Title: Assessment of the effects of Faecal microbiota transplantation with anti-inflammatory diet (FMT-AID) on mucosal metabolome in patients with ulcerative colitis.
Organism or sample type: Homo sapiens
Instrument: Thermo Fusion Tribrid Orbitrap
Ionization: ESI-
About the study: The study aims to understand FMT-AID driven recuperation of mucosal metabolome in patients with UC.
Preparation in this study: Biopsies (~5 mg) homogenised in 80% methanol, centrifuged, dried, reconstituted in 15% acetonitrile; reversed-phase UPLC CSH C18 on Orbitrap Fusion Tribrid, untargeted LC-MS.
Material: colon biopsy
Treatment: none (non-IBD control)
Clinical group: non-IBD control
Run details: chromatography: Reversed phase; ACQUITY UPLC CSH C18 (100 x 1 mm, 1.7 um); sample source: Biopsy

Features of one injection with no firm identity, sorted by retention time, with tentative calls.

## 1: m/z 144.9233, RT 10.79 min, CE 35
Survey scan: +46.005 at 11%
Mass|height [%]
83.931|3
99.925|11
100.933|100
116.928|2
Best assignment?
Reads as inorganic or metal-containing ion. Estimated probability 0.80.

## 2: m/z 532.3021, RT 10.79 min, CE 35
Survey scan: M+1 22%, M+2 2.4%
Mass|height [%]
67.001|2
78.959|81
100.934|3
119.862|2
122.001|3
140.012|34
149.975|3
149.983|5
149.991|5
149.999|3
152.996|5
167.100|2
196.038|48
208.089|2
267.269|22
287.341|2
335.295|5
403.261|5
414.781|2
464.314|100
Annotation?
Tentatively the lipid LPE O-18:1 (C23H48NO6P, [M-H+HCOONa]-). This ion alone may not settle the call. Estimated probability 0.58.

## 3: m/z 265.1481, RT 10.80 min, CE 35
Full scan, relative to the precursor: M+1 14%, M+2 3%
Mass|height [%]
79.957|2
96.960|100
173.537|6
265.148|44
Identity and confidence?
Likely Dodecyl sulfate, CCCCCCCCCCCCOS(=O)(=O)O or a close isomer (C12H26O4S, [M-H]-). Likely class: Organic sulfuric acids and derivatives. Estimated probability 0.80.
Candidates for C12H26O4S [M-H]-, with the chance of each: Dodecyl sulfate, CCCCCCCCCCCCOS(=O)(=O)O: 0.80; not listed: 0.20

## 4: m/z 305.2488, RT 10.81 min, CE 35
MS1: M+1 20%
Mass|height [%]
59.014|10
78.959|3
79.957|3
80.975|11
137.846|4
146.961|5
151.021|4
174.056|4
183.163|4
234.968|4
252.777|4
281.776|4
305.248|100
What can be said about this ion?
Composition C20H33O2-; not identified further. A better scan would help confirm this.

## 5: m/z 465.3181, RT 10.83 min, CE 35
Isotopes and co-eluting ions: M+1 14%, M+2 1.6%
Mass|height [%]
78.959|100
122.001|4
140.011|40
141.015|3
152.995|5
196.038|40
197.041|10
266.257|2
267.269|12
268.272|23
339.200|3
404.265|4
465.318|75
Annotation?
Composition C23H47NO6P-; not identified further. Likely class: Glycerophospholipids. The selected precursor is its M+1 isotope peak. Estimated probability 0.98.

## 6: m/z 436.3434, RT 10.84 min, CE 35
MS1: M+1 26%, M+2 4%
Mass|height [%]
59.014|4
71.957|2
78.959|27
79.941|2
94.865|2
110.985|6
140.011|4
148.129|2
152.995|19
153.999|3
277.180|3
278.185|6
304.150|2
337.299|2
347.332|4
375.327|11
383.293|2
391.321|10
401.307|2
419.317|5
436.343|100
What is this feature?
Composition C26H46NO4-; not identified further. A better scan would help confirm this.

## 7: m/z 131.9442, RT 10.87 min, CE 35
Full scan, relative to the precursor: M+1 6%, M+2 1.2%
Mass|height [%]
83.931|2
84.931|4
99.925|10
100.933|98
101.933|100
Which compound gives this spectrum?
Reads as inorganic or metal-containing ion. Estimated probability 0.80.

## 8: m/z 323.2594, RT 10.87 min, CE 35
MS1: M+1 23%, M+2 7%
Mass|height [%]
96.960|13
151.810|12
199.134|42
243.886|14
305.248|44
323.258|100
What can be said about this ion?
Tentatively the lipid FA 20:2;O (C20H36O3, [M-H]-). Estimated probability 0.68.

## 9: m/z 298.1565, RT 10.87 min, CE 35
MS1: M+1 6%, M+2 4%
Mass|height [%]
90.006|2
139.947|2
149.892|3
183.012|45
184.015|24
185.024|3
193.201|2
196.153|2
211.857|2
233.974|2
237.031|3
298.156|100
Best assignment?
Likely formula C16H26O3S ([M-H]-, ion C16H25O3S-). Likely class: Benzene and substituted derivatives. The selected precursor is its M+1 isotope peak. Estimated probability 0.93.

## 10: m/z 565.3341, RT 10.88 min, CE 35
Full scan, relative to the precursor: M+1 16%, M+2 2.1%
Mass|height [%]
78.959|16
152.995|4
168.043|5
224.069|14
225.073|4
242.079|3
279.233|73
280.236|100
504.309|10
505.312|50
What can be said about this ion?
Composition C27H51NO9P-; not identified further. The selected precursor is its M+1 isotope peak.

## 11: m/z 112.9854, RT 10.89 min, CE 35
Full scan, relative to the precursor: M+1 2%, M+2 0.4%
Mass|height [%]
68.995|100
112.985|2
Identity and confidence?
[M-H]- of C2HF3O2; best candidate, uncertain: Trifluoroacetic acid, O=C(O)C(F)(F)F. Estimated probability 0.53.
Candidates for C2HF3O2 [M-H]-, with the chance of each: Trifluoroacetic acid, O=C(O)C(F)(F)F: 0.53; not listed: 0.47

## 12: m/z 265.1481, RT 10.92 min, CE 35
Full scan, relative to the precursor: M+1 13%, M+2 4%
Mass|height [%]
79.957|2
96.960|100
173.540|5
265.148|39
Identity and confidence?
Likely Dodecyl sulfate, CCCCCCCCCCCCOS(=O)(=O)O or a close isomer (C12H26O4S, [M-H]-). Likely class: Organic sulfuric acids and derivatives. Estimated probability 0.71.
Candidates for C12H26O4S [M-H]-, with the chance of each: Dodecyl sulfate, CCCCCCCCCCCCOS(=O)(=O)O: 0.71; not listed: 0.29

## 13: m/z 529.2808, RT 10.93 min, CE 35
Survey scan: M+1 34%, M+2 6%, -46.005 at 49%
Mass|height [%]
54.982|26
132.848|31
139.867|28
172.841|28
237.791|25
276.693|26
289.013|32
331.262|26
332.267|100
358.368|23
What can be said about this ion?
Tentative composition C30H41O8-. Some main peaks are unassigned, so the spectrum may be mixed.

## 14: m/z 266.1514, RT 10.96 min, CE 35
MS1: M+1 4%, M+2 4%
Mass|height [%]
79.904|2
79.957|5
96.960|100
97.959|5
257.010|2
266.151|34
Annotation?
[M-H]- of C12H26O4S; a weak lead is Dodecyl sulfate, CCCCCCCCCCCCOS(=O)(=O)O or something close to it. Likely class: Organic sulfuric acids and derivatives. The selected precursor is its M+1 isotope peak. Estimated probability 0.66.

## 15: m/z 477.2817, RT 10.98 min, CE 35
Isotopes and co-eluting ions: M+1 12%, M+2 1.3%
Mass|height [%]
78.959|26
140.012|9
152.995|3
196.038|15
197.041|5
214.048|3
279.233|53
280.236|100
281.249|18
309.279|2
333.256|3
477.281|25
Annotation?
Composition C23H43NO7P-; not identified further. Likely class: Glycerophospholipids. The selected precursor is its M+1 isotope peak. Estimated probability 0.98.
